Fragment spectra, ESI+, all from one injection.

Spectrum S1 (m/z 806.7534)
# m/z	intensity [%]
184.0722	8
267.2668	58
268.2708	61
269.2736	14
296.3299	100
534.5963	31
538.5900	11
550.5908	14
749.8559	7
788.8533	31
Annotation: Best ion formula, uncertain: C51H100NO5+. This scan alone may not settle the call. Elutes at 71.3 min.
Peak formulas, by exact mass: 550.5908 C37H76NO+; 538.5900 C36H76NO+; 534.5963 C37H76N+; 296.3299 C20H42N+; 267.2668 C18H35O+

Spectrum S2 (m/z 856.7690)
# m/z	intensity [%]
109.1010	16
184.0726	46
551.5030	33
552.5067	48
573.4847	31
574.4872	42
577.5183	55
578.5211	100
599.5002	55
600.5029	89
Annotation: Fragments with one fitting formula: 109.1010 C8H13+. No formula scored well. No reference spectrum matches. Elutes at 71.4 min.

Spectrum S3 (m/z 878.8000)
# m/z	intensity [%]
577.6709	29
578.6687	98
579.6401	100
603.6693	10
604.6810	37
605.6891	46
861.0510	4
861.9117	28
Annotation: Best ion formula, uncertain: C55H106NO6+. The selected precursor is its M+2 isotope peak. Elutes at 71.4 min.

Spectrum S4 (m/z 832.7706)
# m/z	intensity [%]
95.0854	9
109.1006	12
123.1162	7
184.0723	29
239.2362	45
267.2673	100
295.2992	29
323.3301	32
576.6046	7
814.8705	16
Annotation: Fragments with one fitting formula: 123.1162 C9H15+, 109.1006 C8H13+, 95.0854 C7H11+. No formula scored well. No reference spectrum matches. Elutes at 71.4 min.

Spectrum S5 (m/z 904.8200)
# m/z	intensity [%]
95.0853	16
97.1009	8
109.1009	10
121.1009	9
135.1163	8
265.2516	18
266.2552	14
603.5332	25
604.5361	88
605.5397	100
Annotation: Best ion formula, uncertain: C57H108NO6+. The selected precursor is its M+2 isotope peak. Elutes at 71.4 min.

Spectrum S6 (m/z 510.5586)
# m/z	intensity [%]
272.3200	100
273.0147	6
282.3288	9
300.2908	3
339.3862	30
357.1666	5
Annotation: Best ion formula, uncertain: C34H72NO+. Much of the strong signal is not assigned to this ion. Elutes at 71.6 min.

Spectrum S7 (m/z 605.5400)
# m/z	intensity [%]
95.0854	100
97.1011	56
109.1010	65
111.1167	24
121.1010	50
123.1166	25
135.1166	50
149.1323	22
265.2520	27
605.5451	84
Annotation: Fragments with one fitting formula: 149.1323 C11H17+, 135.1166 C10H15+, 123.1166 C9H15+, 121.1010 C9H13+, 111.1167 C8H15+, 109.1010 C8H13+, 97.1011 C7H13+, 95.0854 C7H11+. Formula candidates: C39H74O2P+ 0.82. The first would be C39H73O2P as [M+H]+. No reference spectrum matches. Elutes at 71.6 min.

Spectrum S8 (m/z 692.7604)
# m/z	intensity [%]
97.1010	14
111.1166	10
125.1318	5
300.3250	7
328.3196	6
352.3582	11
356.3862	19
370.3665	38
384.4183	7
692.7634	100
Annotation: Reads as inorganic or metal-containing ion. This scan alone may not settle the call. Elutes at 71.7 min.

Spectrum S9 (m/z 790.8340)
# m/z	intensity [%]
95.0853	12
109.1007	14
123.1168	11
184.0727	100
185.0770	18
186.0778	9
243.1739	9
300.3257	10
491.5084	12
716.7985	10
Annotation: Fragments with one fitting formula: 123.1168 C9H15+, 109.1007 C8H13+, 95.0853 C7H11+. No formula scored well. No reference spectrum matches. Elutes at 71.7 min.

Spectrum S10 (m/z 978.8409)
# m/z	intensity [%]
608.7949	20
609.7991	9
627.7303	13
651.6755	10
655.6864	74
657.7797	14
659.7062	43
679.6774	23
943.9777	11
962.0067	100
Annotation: Best ion formula, uncertain: C63H112NO6+. Elutes at 71.7 min.

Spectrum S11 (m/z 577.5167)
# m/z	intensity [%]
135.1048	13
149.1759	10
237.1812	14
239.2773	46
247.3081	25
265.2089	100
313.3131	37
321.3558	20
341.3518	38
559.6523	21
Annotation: Ion formula C37H69O4+; adduct and structure open. This scan alone may not settle the call. Elutes at 71.7 min.

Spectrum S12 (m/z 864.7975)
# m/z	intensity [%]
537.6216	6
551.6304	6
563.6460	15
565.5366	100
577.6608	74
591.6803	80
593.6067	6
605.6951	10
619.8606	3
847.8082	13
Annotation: Best ion formula, uncertain: C54H106NO6+. Elutes at 71.7 min.
Peak formulas, by exact mass: 605.6951 C43H89+; 591.6803 C42H87+; 577.6608 C41H85+; 563.6460 C40H83+

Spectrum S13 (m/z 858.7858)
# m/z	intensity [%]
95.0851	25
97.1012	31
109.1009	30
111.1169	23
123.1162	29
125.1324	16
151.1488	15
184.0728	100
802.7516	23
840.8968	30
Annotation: Fragments with one fitting formula: 151.1488 C11H19+, 125.1324 C9H17+, 123.1162 C9H15+, 111.1169 C8H15+, 109.1009 C8H13+, 97.1012 C7H13+, 95.0851 C7H11+. No formula scored well. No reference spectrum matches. Elutes at 71.8 min.

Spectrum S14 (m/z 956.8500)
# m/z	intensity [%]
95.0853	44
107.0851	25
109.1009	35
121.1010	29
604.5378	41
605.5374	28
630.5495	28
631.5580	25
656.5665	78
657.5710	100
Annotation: Best ion formula, uncertain: C61H112NO6+. The selected precursor is its M+2 isotope peak. Elutes at 71.8 min.

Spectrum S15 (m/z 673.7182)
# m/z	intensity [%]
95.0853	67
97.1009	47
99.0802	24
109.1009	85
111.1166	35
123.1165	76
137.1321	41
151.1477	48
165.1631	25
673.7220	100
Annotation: Formula candidates: C47H93O+ 0.55. The first would be C47H92O as [M+H]+. Under C47H93O+: fragment formulas: 165.1631 C12H21+, 151.1477 C11H19+, 137.1321 C10H17+, 123.1165 C9H15+, 111.1166 C8H15+, 109.1009 C8H13+, 99.0802 C6H11O+, 97.1009 C7H13+, 95.0853 C7H11+. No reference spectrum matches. Elutes at 71.8 min.

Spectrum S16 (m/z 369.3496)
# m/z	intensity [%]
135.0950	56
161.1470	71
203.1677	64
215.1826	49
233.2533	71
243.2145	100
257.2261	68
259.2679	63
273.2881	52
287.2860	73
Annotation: Ion formula C27H45+; adduct and structure open. This scan alone may not settle the call. Much of the strong signal is not assigned to this ion. Elutes at 71.8 min.

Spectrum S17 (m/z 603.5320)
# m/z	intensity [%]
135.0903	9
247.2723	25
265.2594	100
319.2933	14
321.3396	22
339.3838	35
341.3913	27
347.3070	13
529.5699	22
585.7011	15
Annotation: Ion formula C39H71O4+; adduct and structure open. This scan alone may not settle the call. Much of the strong signal is not assigned to this ion. Elutes at 71.8 min.

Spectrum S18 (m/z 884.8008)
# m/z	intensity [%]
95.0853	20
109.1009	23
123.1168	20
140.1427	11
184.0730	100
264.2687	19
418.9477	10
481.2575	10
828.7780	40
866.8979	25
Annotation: Fragments with one fitting formula: 140.1427 C9H18N+, 123.1168 C9H15+, 109.1009 C8H13+, 95.0853 C7H11+. No formula scored well. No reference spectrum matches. Elutes at 71.9 min.

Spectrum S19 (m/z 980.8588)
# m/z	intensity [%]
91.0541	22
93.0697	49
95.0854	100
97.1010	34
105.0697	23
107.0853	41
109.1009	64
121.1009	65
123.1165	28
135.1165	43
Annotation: Best ion formula, uncertain: C63H114NO6+. Elutes at 71.9 min.
Peak formulas, by exact mass: 135.1165 C10H15+; 123.1165 C9H15+; 121.1009 C9H13+; 109.1009 C8H13+; 107.0853 C8H11+; 105.0697 C8H9+; 97.1010 C7H13+; 95.0854 C7H11+; 93.0697 C7H9+; 91.0541 C7H7+

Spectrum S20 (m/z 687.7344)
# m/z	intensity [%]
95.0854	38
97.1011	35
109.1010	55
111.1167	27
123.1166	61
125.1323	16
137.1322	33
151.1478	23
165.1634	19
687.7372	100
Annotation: Fragments with one fitting formula: 165.1634 C12H21+, 151.1478 C11H19+, 137.1322 C10H17+, 125.1323 C9H17+, 123.1166 C9H15+, 111.1167 C8H15+, 109.1010 C8H13+, 97.1011 C7H13+, 95.0854 C7H11+. Formula candidates: C48H95O+ 0.47. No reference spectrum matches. Elutes at 71.9 min.

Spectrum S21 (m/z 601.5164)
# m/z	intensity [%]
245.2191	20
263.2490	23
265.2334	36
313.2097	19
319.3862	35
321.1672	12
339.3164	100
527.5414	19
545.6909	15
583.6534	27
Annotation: Best ion formula, uncertain: C39H69O4+. This scan alone may not settle the call. Much of the strong signal is not assigned to this ion. Elutes at 71.9 min.

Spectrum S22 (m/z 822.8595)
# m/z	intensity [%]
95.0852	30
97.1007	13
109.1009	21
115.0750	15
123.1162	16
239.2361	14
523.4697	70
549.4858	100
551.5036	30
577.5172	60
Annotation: Fragments with one fitting formula: 123.1162 C9H15+, 109.1009 C8H13+, 97.1007 C7H13+, 95.0852 C7H11+. No formula scored well. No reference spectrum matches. Elutes at 72.0 min.

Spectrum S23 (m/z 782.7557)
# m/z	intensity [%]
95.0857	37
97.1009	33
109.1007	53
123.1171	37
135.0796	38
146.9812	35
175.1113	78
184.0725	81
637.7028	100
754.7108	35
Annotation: Fragments with one fitting formula: 123.1171 C9H15+, 109.1007 C8H13+, 97.1009 C7H13+, 95.0857 C7H11+. No formula scored well. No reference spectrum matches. Elutes at 72.0 min.

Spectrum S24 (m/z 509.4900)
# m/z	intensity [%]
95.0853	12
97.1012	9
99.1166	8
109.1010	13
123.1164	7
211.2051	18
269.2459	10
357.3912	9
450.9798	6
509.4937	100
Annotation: Best ion formula, uncertain: C33H65O3+. Elutes at 72.0 min.
Peak formulas, by exact mass: 509.4937 C33H65O3+ precursor; 269.2459 C17H33O2+; 211.2051 C14H27O+; 123.1164 C9H15+; 109.1010 C8H13+; 99.1166 C7H15+; 97.1012 C7H13+; 95.0853 C7H11+

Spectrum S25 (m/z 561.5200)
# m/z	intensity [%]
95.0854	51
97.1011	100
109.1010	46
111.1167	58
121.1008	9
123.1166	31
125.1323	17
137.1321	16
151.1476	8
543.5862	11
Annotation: Formula candidates: C37H69O3+ 0.68. Under C37H69O3+: main product ions: 151.1476 C11H19+, 137.1321 C10H17+, 125.1323 C9H17+, 123.1166 C9H15+, 121.1008 C9H13+, 111.1167 C8H15+, 109.1010 C8H13+, 97.1011 C7H13+, 95.0854 C7H11+. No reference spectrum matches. Elutes at 72.0 min.

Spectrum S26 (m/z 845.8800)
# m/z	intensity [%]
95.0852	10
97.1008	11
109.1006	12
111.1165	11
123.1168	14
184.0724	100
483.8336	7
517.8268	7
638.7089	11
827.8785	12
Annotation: Fragments with one fitting formula: 123.1168 C9H15+, 111.1165 C8H15+, 109.1006 C8H13+, 97.1008 C7H13+, 95.0852 C7H11+. No formula scored well. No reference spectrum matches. Elutes at 72.0 min.

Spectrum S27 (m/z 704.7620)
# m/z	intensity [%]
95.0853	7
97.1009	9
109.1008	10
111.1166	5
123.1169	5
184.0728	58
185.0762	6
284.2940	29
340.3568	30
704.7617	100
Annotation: Fragments with one fitting formula: 123.1169 C9H15+, 111.1166 C8H15+, 109.1008 C8H13+, 97.1009 C7H13+, 95.0853 C7H11+. No formula scored well. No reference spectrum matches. Elutes at 72.1 min.

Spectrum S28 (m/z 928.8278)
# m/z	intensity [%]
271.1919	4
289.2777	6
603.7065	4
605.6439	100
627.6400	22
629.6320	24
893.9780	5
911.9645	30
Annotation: Ion formula C59H110NO6+; adduct and structure open. Class: Glycerolipids. This scan alone may not settle the call. Elutes at 72.1 min.
Peak formulas, by exact mass: 627.6400 C44H83O+

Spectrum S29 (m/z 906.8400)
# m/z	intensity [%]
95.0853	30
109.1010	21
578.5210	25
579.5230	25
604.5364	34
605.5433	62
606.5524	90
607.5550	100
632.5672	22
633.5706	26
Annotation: Best ion formula, uncertain: C57H112NO6+. This scan alone may not settle the call. Elutes at 72.1 min.

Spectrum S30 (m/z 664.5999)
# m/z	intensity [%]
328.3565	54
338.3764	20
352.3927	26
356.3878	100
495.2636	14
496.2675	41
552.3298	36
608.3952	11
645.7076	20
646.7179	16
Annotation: Reads as inorganic or metal-containing ion. This scan alone may not settle the call. Elutes at 72.1 min.

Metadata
Species: Homo sapiens
MS platform: LTQ Orbitrap Velos
Sample metadata: time: 48 h; method: lipidomics LC-MS/MS positive mode, HSS T3 column, LTQ Orbitrap Velos; treatment: mock infection; material: primary human airway epithelial cells
Data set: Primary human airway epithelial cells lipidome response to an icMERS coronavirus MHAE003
